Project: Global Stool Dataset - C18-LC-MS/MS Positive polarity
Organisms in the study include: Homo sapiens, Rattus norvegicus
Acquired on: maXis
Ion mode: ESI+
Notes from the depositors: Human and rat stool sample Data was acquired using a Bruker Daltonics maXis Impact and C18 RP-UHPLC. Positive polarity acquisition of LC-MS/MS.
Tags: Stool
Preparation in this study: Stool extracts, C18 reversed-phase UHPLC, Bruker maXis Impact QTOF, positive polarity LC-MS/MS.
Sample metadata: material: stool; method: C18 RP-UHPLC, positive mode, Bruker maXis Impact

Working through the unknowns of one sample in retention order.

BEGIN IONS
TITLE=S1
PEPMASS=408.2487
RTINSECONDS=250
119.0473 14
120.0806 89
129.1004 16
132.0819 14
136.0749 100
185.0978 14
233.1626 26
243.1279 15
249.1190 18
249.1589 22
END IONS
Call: Small ions: 120.0806 C8H10N+.

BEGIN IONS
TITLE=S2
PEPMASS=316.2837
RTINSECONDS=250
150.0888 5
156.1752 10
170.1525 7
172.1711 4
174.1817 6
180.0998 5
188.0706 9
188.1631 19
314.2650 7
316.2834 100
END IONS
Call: Best ion formula, uncertain: C18H38NO3+.

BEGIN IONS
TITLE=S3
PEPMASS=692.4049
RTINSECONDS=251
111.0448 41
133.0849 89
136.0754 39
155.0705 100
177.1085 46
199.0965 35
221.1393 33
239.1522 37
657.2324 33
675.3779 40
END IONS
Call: Precursor loses NH3 to 675.3779. Small ions: 155.0705 C8H11O3+, 111.0448 C6H7O2+.

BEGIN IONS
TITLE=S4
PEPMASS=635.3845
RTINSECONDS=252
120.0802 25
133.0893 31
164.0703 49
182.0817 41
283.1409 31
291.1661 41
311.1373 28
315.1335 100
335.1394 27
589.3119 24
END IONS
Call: Small ions: 120.0802 C8H10N+.

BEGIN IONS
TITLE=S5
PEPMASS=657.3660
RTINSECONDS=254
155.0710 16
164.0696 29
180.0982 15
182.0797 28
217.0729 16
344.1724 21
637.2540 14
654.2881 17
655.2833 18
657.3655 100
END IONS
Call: Best ion formula, uncertain: C28H58NaO15+. Another ion of the same compound would help confirm this.

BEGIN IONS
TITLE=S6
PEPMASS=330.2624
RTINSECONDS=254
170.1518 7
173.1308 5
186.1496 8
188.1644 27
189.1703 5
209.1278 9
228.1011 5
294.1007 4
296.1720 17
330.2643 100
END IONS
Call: Best ion formula, uncertain: C18H36NO4+.

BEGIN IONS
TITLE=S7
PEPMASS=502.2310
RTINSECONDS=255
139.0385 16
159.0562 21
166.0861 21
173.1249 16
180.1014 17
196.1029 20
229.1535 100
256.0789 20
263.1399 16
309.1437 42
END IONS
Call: Unknown.

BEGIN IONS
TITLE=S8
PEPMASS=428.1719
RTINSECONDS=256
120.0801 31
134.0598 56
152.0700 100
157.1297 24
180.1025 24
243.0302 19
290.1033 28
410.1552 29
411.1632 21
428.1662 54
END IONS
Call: Small ions: 120.0801 C8H10N+.

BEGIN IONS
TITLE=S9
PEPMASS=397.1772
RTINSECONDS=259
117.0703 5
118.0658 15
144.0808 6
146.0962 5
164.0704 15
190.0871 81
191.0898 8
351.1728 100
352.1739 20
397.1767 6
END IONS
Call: [M+H]+ of C22H24N2O5: Benazeprilat, O=C(O)CN1C(=O)C(NC(CCc2ccccc2)C(=O)O)CCc2ccccc21, or an isomer much like it.

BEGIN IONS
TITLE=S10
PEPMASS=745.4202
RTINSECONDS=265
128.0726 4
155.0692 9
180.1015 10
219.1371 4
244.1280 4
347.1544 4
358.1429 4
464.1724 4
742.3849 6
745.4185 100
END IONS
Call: Best ion formula, uncertain: C32H66NaO17+. Another ion of the same compound would help confirm this.

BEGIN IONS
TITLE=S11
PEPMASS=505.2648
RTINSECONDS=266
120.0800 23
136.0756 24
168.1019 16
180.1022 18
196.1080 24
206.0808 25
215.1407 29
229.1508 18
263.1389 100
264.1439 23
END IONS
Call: Best ion formula, uncertain: C25H37N4O7+.
Annotated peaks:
120.0800: C8H10N+
136.0756: C8H10NO+
168.1019: C9H14NO2+
180.1022: C10H14NO2+
196.1080: C9H14N3O2+
206.0808: C11H12NO3+
263.1389: C14H19N2O3+

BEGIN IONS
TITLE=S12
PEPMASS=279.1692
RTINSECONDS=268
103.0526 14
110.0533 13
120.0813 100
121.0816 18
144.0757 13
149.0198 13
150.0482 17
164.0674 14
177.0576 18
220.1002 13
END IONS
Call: Small ions: 120.0813 C8H10N+.

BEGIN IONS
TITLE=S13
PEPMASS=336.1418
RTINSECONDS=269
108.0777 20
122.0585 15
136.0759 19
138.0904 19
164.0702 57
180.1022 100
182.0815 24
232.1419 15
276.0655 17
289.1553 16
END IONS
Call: Small ions: 136.0759 C8H10NO+.

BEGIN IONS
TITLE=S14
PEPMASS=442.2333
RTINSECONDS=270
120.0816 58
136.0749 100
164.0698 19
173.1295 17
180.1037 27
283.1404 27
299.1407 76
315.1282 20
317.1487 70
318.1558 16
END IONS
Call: C24H32N3O5+; most likely C24H31N3O5 as [M+H]+. No structure assigned.
Chance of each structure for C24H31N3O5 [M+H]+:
Tyr-Phe-Leu, CC(C)CC(NC(=O)C(Cc1ccccc1)NC(=O)C(N)Cc1ccc(O)cc1)C(=O)O, p=0.14
Tyr-Leu-Phe, CC(C)CC(NC(=O)C(N)Cc1ccc(O)cc1)C(=O)NC(Cc1ccccc1)C(=O)O, p=0.09
Phe-Tyr-Ile, CCC(C)C(NC(=O)C(Cc1ccc(O)cc1)NC(=O)C(N)Cc1ccccc1)C(=O)O, p=0.06
Phe-Tyr-Leu, CC(C)CC(NC(=O)C(Cc1ccc(O)cc1)NC(=O)C(N)Cc1ccccc1)C(=O)O, p=0.05
Tyr-Ile-Phe, CCC(C)C(NC(=O)C(N)Cc1ccc(O)cc1)C(=O)NC(Cc1ccccc1)C(=O)O, p=0.05
none of these, p=0.61
Annotated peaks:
120.0816: C8H10N+
136.0749: C8H10NO+
164.0698: C9H10NO2+
299.1407: C22H19O+
317.1487: C17H21N2O4+

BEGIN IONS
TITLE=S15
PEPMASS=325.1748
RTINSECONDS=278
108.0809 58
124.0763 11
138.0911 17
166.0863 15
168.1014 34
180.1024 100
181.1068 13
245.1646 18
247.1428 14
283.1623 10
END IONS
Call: Best ion formula, uncertain: C16H25N2O5+.
Annotated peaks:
108.0809: C7H10N+
124.0763: C7H10NO+
138.0911: C8H12NO+
166.0863: C9H12NO2+
168.1014: C9H14NO2+
180.1024: C10H14NO2+
245.1646: C15H21N2O+ (CH4O4 lost)
247.1428: C14H19N2O2+ (C2H6O3 lost)
283.1623: C14H23N2O4+ (C2H2O lost)

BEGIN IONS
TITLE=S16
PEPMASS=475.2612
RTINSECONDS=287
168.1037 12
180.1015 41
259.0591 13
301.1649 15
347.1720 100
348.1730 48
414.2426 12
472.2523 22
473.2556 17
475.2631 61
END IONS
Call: Unassigned.

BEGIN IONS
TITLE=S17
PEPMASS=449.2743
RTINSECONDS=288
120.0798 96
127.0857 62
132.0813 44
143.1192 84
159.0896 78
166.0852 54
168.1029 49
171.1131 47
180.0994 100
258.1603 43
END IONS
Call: Small ions: 132.0813 C9H10N+.

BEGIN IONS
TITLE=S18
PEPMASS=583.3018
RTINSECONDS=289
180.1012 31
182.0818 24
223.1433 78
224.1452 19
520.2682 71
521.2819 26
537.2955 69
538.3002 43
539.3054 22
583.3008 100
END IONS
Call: Precursor loses CH2O2 to 537.2955.

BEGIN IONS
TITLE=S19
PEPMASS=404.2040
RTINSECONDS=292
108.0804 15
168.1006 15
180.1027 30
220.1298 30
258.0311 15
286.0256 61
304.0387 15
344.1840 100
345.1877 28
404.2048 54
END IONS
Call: Best ion formula, uncertain: C20H31NNaO6+.
Annotated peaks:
108.0804: C7H10N+
168.1006: C9H14NO2+
180.1027: C10H14NO2+
220.1298: C11H19NNaO2+
404.2048: precursor

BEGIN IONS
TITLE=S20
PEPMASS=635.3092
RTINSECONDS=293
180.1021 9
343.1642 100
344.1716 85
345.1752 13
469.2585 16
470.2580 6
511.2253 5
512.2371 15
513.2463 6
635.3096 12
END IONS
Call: Best ion formula, uncertain: C34H43N4O8+.
Annotated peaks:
180.1021: C10H14NO2+
343.1642: C19H23N2O4+
470.2580: C33H32N3+
511.2253: C31H31N2O5+
512.2371: C27H34N3O7+
635.3096: precursor

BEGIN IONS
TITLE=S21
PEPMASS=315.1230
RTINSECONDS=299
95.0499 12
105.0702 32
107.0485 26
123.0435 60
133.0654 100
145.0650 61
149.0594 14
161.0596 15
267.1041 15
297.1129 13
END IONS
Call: C18H19O5+; most likely C18H18O5 as [M+H]+. No structure assigned.
Chance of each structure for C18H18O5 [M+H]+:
5-Hydroxyenterolactone, O=C1OCC(Cc2cccc(O)c2)C1Cc1cc(O)cc(O)c1, p=0.21
4'-Hydroxyenterolactone, O=C1OCC(Cc2ccc(O)c(O)c2)C1Cc1cccc(O)c1, p=0.10
4-Hydroxyenterolactone, O=C1OCC(Cc2cccc(O)c2)C1Cc1ccc(O)c(O)c1, p=0.08
2-Hydroxyenterolactone, O=C1OCC(Cc2cccc(O)c2)C1Cc1cccc(O)c1O, p=0.04
6-Hydroxyenterolactone, O=C1OCC(Cc2cccc(O)c2)C1Cc1cc(O)ccc1O, p=0.04
none of these, p=0.53
Annotated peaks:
95.0499: C6H7O+
105.0702: C8H9+
107.0485: C7H7O+
123.0435: C7H7O2+
133.0654: C9H9O+
145.0650: C10H9O+
149.0594: C9H9O2+
161.0596: C10H9O2+
297.1129: C18H17O4+ (H2O lost)

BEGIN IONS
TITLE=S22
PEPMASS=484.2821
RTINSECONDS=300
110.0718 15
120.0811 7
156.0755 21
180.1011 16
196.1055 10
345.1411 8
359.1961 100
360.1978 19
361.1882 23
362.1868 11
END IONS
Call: Small ions: 120.0811 C8H10N+.

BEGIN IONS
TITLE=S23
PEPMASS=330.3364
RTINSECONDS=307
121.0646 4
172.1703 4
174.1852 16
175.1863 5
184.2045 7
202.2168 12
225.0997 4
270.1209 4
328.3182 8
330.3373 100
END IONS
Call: Best ion formula, uncertain: C20H44NO2+.

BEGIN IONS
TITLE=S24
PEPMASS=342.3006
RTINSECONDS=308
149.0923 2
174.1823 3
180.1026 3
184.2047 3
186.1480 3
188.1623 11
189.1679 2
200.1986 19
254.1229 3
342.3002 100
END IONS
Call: Unknown.

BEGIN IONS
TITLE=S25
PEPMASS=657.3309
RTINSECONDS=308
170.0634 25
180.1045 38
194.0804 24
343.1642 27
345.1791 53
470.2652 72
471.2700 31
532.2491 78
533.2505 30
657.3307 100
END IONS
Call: No confident match or formula.

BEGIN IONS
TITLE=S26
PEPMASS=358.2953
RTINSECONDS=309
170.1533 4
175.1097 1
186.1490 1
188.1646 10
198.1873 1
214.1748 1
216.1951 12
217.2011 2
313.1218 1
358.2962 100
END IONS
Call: Best ion formula, uncertain: C20H40NO4+.
Annotated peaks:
170.1533: C10H20NO+
186.1490: C10H20NO2+
188.1646: C10H22NO2+
216.1951: C12H26NO2+
358.2962: precursor

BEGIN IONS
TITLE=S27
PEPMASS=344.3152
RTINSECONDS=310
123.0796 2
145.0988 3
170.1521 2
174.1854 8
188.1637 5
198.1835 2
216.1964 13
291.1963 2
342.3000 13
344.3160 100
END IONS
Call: Composition C20H42NO3+; not identified further.

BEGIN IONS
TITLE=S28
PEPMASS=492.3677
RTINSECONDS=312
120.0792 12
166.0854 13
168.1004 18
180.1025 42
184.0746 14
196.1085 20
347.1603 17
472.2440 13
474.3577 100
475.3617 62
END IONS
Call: Best ion formula, uncertain: C29H50NO5+.
Annotated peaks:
120.0792: C8H10N+
166.0854: C9H12NO2+
168.1004: C9H14NO2+
180.1025: C10H14NO2+
184.0746: C12H10NO+
474.3577: C29H48NO4+ (H2O lost)

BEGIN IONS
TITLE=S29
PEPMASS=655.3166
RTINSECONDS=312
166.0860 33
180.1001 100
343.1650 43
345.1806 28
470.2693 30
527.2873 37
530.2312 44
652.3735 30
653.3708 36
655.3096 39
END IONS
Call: Formula candidates: C40H44N2NaO5+ (score 0.19, explains 85%).

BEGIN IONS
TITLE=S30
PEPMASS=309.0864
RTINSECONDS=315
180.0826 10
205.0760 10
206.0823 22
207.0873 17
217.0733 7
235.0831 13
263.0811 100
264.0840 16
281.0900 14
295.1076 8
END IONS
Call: Likely Flazin, O=C(O)c1cc2c([nH]c3ccccc32)c(-c2ccc(CO)o2)n1 (C17H12N2O4, [M+H]+).
Chance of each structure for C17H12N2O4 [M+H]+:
Flazin, O=C(O)c1cc2c([nH]c3ccccc32)c(-c2ccc(CO)o2)n1, p=0.79
none of these, p=0.21
Annotated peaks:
205.0760: C14H9N2+
263.0811: C16H11N2O2+ (CH2O2 lost)
281.0900: C16H13N2O3+ (CO lost)

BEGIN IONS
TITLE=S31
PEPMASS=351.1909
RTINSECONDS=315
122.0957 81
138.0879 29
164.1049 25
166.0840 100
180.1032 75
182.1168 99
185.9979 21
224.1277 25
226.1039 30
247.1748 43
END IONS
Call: Best ion formula, uncertain: C18H27N2O5+.

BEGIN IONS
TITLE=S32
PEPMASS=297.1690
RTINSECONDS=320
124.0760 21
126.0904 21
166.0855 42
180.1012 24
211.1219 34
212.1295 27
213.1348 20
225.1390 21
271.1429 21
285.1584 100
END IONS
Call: Small ions: 124.0760 C7H10NO+.

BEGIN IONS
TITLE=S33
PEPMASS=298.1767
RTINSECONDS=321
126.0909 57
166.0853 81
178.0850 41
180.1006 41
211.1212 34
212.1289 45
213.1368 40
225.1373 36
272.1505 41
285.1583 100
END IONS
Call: Unknown.

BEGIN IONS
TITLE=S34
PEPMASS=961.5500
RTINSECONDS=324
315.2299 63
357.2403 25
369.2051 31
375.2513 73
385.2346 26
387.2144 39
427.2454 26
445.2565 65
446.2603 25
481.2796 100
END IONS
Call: Best ion formula, uncertain: C52H81O16+.
Annotated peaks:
315.2299: C21H31O2+
357.2403: C23H33O3+
369.2051: C23H29O4+
375.2513: C23H35O4+
385.2346: C24H33O4+
387.2144: C23H31O5+
427.2454: C26H35O5+
445.2565: C26H37O6+
481.2796: C26H41O8+
